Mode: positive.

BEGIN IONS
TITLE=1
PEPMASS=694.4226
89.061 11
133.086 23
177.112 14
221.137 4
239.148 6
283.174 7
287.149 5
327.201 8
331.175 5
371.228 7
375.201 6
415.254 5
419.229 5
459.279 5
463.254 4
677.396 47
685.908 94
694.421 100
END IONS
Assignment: Neutral losses: NH3 to 677.396. By mass alone: 89.061 C4H9O2+. RT 0.3 min.

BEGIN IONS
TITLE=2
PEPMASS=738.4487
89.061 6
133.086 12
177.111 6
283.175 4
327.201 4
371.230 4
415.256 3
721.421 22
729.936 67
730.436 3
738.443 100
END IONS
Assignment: Neutral losses: NH3 to 721.421. By mass alone: 89.061 C4H9O2+. RT 0.3 min.

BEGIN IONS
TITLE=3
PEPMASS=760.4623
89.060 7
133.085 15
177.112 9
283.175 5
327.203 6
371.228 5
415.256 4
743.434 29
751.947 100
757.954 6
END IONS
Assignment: Neutral losses: NH3 to 743.434. By mass alone: 89.060 C4H9O2+. RT 0.3 min.

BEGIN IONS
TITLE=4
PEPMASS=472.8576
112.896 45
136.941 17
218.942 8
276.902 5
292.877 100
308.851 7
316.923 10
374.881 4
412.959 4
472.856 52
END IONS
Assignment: Likely inorganic or metal-containing ion. RT 0.4 min.

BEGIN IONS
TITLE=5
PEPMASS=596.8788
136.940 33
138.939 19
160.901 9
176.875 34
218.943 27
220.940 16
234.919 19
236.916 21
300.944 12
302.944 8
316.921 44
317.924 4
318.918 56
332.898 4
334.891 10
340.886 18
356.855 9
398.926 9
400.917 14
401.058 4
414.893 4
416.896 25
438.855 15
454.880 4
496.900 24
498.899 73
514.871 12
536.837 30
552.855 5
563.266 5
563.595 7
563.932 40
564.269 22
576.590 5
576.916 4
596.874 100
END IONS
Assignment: Likely inorganic or metal-containing ion. RT 0.4 min.

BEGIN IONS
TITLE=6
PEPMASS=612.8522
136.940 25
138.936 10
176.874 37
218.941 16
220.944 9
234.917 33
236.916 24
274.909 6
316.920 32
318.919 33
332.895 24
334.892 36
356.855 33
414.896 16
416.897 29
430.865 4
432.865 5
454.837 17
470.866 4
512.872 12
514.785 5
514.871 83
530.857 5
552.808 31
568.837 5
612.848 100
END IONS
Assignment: Likely inorganic or metal-containing ion. RT 0.4 min.

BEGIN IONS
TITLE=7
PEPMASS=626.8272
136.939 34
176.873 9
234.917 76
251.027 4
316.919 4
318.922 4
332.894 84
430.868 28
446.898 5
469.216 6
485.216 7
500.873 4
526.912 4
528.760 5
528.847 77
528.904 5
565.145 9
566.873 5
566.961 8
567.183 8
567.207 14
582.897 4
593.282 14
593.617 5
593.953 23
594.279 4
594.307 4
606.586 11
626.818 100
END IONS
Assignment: Likely inorganic or metal-containing ion. RT 0.4 min.

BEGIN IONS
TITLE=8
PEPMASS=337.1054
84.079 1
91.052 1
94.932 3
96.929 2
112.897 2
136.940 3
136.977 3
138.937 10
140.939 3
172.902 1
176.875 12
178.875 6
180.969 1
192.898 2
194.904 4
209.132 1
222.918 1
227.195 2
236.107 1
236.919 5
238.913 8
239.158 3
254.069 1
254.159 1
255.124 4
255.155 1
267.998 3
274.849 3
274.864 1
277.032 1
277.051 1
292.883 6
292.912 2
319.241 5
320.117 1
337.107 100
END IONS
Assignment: Best ion formula, uncertain: C18H18NaO5+. This ion alone may not settle the call. RT 0.4 min.

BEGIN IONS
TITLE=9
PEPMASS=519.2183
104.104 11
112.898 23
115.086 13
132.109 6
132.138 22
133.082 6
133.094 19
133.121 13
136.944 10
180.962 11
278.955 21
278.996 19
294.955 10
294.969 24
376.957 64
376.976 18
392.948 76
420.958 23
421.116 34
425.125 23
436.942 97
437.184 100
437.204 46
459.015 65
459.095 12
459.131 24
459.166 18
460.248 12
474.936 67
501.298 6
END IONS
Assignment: By mass alone: 132.138 C7H18NO+, 115.086 C5H11N2O+. RT 0.5 min.

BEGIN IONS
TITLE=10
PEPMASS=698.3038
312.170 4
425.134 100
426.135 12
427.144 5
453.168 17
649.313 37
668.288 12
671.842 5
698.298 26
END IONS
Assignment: Tentative formulas, best first: C33H48NO15+, score 0.10. RT 0.5 min.

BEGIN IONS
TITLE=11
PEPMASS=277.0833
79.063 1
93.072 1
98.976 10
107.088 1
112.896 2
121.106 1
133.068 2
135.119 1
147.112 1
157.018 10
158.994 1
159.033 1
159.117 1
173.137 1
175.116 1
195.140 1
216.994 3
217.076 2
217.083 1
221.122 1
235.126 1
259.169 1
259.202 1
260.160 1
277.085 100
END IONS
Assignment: Best ion formula, uncertain: C13H18KO4+. This ion alone may not settle the call. RT 0.5 min.

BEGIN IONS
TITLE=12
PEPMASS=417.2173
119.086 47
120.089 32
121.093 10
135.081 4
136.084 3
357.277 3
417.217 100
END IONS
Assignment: By mass alone: 119.086 C9H11+. Tentative formulas, best first: C26H29N2O3+, score 0.30. RT 0.5 min.

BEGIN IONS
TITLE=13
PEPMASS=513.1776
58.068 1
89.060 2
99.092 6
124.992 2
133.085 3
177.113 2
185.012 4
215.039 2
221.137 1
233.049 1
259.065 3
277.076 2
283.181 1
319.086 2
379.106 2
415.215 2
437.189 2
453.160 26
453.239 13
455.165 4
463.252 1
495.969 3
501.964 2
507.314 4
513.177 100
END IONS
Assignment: Neutral losses: C2H4O2 to 453.160. By mass alone: 99.092 C5H11N2+, 89.060 C4H9O2+. RT 0.6 min.

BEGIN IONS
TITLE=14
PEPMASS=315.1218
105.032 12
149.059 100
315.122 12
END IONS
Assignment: Tentatively Diethylene glycol dibenzoate, O=C(OCCOCCOC(=O)c1ccccc1)c1ccccc1 (C18H18O5, [M+H]+). This ion alone may not settle the call. RT 0.6 min.
Fragment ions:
149.059 = C9H9O2+
315.122 = C18H19O5+ (precursor)

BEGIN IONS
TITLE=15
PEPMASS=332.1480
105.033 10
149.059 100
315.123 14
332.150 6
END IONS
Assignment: [M+NH4]+ of C18H18O5, probably Diethylene glycol dibenzoate, O=C(OCCOCCOC(=O)c1ccccc1)c1ccccc1. RT 0.6 min.
Structure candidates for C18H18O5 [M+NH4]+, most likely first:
Diethylene glycol dibenzoate, O=C(OCCOCCOC(=O)c1ccccc1)c1ccccc1 87%
not listed 13%
Fragment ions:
105.033 = C7H5O+ benzoyl
149.059 = C9H9O2+ (piece *CCOC(=O)c1ccccc1)
315.123 = C18H19O5+
332.150 = C18H22NO5+ (precursor)

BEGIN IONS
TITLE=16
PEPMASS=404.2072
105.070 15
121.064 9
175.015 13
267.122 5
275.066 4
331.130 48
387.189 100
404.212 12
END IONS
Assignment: Best ion formula, uncertain: C22H30NO6+. Much of the strong signal is not assigned to this ion. RT 0.6 min.

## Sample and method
Sample origin: Rattus norvegicus
Sample metadata: material: plasma; sex: Male; method: RP LC-QTOF; treatment: untrained control; time: 4 week of age; strain: low capacity runner (LCR)
Data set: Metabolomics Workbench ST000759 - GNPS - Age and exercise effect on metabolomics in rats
